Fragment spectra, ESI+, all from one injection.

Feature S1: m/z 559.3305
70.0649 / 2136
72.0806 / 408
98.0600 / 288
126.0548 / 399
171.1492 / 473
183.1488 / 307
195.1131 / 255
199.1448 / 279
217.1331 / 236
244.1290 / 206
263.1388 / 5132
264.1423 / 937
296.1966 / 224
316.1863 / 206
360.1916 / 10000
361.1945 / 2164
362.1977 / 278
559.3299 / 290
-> Tentatively CC(C)C(N)C(=O)NC(C(=O)N1CCCC1C(=O)N1CCCC1C(=O)NC(Cc1ccccc1)C(=O)O)C(C)C or a related isomer (C29H43N5O6, [M+H]+). What was isolated is the M+1 isotope of that ion. Estimated probability 0.69. RT = 4.8 min

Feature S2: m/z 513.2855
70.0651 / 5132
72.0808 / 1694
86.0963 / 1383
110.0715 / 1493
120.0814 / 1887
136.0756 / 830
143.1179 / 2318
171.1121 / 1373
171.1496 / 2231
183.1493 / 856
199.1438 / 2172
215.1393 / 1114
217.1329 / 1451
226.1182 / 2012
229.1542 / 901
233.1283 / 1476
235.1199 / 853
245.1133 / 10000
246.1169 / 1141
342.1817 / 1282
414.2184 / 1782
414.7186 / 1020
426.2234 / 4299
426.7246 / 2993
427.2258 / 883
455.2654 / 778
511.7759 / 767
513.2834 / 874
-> Ion formula probably C26H37N6O5+. This spectrum alone may not be enough to confirm it. Estimated probability 0.59. RT = 4.8 min.
Assigned peaks: 513.2834 = C26H37N6O5+ (precursor) | 455.2654 = C25H35N4O4+ | 235.1199 = C11H15N4O2+ | 233.1283 = C13H17N2O2+ | 229.1542 = C11H21N2O3+ | 226.1182 = C10H16N3O3+ | 217.1329 = C13H17N2O+ | 215.1393 = C10H19N2O3+ | 199.1438 = C10H19N2O2+ | 171.1496 = C9H19N2O+ | 171.1121 = C8H15N2O2+ | 143.1179 = C7H15N2O+ | 136.0756 = C8H10NO+ | 120.0814 = C8H10N+ | 110.0715 = C5H8N3+ | 86.0963 = C5H12N+ | 72.0808 = C4H10N+ | 70.0651 = C4H8N+
Possible structures for C26H36N6O5 [M+H]+ (probability): Angiotensin I/II (5-8), CCC(C)C(N)C(=O)NC(Cc1cnc[nH]1)C(=O)N1CCCC1C(=O)NC(Cc1ccccc1)C(=O)O 29% | CC(C)CC(N)C(=O)NC(Cc1cnc[nH]1)C(=O)N1CCCC1C(=O)NC(Cc1ccccc1)C(=O)O (in silico) 3% | something else 68%

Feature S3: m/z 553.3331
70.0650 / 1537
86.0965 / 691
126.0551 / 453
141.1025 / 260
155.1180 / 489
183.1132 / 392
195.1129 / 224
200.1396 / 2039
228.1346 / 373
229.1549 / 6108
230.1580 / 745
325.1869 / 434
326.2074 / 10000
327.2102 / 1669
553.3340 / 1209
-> Tentatively CCC(C)C(NC(=O)C(N)CC(N)=O)C(=O)N1CCCC1C(=O)N1CCCC1C(=O)NC(CC(C)C)C(=O)O or a related isomer (C26H44N6O7, [M+H]+). Likely class: Polypeptides. Estimated probability 0.53. RT = 4.8 min.
Assigned peaks: 553.3340 = C26H45N6O7+ (precursor) | 229.1549 = C11H21N2O3+ | 200.1396 = C9H18N3O2+ | 155.1180 = C8H15N2O+ | 126.0551 = C6H8NO2+ | 86.0965 = C5H12N+ | 70.0650 = C4H8N+
Possible structures for C26H44N6O7 [M+H]+ (probability): CCC(C)C(NC(=O)C(N)CC(N)=O)C(=O)N1CCCC1C(=O)N1CCCC1C(=O)NC(CC(C)C)C(=O)O 30% | CCC(C)C(NC(=O)C1CCCN1C(=O)C1CCCN1C(=O)C(NC(=O)C(N)CC(N)=O)C(C)CC)C(=O)O (in silico) 10% | something else 60%

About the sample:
Species: Burkholderia
Mass spectrometer: impact
Run details: time: 48 h; strain: Burkholderia cenocepacia J2315; extract: solid-phase extraction; medium: LB
Project: Burkholderia trimethoprim LB
Accession: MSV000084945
